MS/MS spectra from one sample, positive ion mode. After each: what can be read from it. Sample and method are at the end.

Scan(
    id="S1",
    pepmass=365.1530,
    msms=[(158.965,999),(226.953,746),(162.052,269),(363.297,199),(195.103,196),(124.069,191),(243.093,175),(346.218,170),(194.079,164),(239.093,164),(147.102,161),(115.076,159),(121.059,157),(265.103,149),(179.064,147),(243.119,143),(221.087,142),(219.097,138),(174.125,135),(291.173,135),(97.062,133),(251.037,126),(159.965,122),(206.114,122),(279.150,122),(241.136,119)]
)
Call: Mass differences fit C3H2O3 to 279.150, C6H10O4 to 219.097. Elutes at 1212 s.

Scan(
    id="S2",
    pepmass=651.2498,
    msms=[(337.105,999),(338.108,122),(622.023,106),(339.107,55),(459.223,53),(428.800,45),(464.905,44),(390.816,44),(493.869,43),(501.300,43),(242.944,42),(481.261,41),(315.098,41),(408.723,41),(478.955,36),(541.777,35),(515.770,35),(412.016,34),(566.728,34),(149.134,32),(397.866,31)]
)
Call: Candidate ion formulas, none certain: C28H43O17+, score 0.22. Elutes at 1260 s.

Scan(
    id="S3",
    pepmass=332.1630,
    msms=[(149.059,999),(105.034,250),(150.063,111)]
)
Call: Candidate ion formulas, none certain: C17H22N3O4+, score 0.09. Elutes at 1016 s.

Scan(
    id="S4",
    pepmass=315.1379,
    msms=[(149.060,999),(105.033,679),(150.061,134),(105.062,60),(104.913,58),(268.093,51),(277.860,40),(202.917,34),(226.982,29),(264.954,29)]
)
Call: Candidate ion formulas, none certain: C15H24O5P+, score 0.11. Elutes at 1062 s.

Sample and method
Source given for the study: Colostethus panamansis
Acquired on: maXis
Extract: ethyl acetate
Setting: ventral skin
Medium: R2A broth
Dataset: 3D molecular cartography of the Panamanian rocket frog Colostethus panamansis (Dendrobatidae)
